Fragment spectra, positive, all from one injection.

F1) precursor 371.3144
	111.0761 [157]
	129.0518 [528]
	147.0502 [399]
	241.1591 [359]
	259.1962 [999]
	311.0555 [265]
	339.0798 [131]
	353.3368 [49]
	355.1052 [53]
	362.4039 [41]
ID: Tentative composition C22H43O4+. This scan alone may not settle the call. Some main peaks are unassigned, so the spectrum may be mixed. tR 703 s.

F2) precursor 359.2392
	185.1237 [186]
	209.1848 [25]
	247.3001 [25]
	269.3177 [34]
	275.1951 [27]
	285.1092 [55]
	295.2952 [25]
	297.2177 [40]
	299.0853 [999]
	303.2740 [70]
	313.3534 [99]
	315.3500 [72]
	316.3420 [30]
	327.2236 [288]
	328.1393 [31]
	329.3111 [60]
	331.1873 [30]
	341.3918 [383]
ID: Reads as siloxane background ion. This scan alone may not settle the call. Confidence 0.93. tR 705 s.

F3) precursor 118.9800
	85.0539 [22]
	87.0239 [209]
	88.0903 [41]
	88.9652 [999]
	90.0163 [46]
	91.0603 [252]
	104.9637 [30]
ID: Reads as inorganic or metal-containing ion. This scan alone may not settle the call. Confidence 0.78. tR 705 s.

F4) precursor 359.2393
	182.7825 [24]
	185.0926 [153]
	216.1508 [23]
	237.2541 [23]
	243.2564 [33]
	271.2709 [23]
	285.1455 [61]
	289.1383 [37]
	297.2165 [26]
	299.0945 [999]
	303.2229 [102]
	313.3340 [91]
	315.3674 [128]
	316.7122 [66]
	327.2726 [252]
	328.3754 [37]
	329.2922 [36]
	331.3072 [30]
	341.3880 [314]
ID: Reads as siloxane background ion. This scan alone may not settle the call. Confidence 0.93. tR 706 s.

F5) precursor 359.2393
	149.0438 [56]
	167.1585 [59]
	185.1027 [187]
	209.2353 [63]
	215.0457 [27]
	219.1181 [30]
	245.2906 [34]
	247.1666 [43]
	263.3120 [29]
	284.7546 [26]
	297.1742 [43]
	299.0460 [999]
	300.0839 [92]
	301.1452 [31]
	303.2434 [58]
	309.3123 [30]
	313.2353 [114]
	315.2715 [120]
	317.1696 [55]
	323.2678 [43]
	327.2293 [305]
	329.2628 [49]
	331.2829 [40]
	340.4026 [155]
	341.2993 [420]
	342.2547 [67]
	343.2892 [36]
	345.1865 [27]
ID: Reads as siloxane background ion. This scan alone may not settle the call. Confidence 0.93. tR 707 s.

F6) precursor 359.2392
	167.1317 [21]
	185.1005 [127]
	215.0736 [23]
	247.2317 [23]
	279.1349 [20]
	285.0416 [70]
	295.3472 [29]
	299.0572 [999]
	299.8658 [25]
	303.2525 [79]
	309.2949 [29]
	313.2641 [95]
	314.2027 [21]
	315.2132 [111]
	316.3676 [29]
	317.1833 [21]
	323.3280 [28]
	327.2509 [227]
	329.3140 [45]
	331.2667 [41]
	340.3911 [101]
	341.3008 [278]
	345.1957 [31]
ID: Reads as siloxane background ion. This scan alone may not settle the call. Confidence 0.93. tR 708 s.

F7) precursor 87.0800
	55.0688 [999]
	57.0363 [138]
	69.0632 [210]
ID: Ion formula C5H11O+; adduct and structure open. This scan alone may not settle the call. Some main peaks are unassigned, so the spectrum may be mixed. tR 708 s.

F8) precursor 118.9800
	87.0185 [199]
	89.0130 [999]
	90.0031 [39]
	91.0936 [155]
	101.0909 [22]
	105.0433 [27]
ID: Reads as inorganic or metal-containing ion. This scan alone may not settle the call. Confidence 0.78. tR 708 s.

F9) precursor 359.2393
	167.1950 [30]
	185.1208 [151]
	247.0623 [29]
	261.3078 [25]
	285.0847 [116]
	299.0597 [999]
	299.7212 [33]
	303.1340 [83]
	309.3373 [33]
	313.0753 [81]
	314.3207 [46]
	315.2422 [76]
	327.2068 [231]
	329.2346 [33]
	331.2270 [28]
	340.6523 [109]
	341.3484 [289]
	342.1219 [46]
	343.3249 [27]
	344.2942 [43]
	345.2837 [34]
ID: Reads as siloxane background ion. This scan alone may not settle the call. Confidence 0.93. tR 709 s.

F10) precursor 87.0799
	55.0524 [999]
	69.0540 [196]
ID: Tentative composition C5H11O+. Some main peaks are unassigned, so the spectrum may be mixed. tR 710 s.

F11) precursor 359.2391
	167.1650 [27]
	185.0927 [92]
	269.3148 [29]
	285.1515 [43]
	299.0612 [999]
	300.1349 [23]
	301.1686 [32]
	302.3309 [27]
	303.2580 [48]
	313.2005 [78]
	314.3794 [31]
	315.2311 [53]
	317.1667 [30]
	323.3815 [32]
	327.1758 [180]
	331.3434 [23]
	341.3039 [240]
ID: Reads as siloxane background ion. This scan alone may not settle the call. Confidence 0.93. tR 711 s.

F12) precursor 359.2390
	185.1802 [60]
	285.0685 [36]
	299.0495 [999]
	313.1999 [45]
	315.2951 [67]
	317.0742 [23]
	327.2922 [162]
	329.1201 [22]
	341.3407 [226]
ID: Reads as siloxane background ion. This scan alone may not settle the call. Confidence 0.93. tR 712 s.

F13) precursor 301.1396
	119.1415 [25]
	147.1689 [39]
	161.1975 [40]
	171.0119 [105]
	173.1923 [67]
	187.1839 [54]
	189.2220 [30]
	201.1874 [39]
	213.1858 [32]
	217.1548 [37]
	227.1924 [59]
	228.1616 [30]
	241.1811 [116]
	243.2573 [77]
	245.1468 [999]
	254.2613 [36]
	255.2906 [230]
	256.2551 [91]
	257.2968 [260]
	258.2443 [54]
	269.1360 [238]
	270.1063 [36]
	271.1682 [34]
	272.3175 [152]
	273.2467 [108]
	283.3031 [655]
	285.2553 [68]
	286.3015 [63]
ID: Tentative composition C16H22NaO4+. Another ion of the same compound would help confirm this. Some main peaks are unassigned, so the spectrum may be mixed. tR 712 s.

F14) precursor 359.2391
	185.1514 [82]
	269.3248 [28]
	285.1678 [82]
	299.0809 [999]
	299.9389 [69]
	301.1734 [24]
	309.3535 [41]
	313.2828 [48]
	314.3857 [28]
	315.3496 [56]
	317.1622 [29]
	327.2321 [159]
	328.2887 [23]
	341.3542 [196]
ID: Reads as siloxane background ion. This scan alone may not settle the call. Confidence 0.93. tR 713 s.

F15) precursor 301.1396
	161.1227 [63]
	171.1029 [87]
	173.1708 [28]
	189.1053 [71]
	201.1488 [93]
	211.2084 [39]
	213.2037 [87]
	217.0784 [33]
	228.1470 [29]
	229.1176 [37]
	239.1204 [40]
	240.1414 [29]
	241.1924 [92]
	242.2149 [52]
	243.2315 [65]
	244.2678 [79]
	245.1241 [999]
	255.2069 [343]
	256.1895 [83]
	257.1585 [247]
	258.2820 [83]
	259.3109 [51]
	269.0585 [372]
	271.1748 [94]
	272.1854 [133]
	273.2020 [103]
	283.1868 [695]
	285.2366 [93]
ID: Tentative composition C16H22NaO4+. Another ion of the same compound would help confirm this. Some main peaks are unassigned, so the spectrum may be mixed. tR 713 s.

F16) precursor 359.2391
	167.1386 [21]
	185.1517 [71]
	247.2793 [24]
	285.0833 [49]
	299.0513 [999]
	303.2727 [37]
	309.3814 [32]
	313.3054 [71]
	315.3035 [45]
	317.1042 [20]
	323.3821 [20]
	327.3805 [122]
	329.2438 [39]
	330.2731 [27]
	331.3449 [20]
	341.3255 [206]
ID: Reads as siloxane background ion. This scan alone may not settle the call. Confidence 0.93. tR 714 s.

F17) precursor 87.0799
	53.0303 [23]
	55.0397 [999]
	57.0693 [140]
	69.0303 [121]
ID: Tentative composition C5H11O+. This scan alone may not settle the call. Some main peaks are unassigned, so the spectrum may be mixed. tR 714 s.

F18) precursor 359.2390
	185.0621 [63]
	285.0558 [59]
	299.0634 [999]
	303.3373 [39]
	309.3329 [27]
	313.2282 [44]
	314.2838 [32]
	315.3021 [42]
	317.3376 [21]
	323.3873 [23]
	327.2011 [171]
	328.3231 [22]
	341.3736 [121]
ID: Reads as siloxane background ion. This scan alone may not settle the call. Confidence 0.93. tR 715 s.

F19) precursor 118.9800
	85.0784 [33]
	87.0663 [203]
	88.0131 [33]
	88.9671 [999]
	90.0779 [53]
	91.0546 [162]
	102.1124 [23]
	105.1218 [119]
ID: Reads as inorganic or metal-containing ion. This scan alone may not settle the call. Confidence 0.78. tR 715 s.

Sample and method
Organism or sample type: Homo sapiens
MS platform: LTQ Orbitrap Velos (Thermo Scientific)
Preparation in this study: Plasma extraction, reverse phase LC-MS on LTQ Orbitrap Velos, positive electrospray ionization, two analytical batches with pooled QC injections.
This injection: material: maternal plasma
Data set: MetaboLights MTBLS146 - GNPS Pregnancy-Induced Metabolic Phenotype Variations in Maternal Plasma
Keywords: Homo sapiens
Accession: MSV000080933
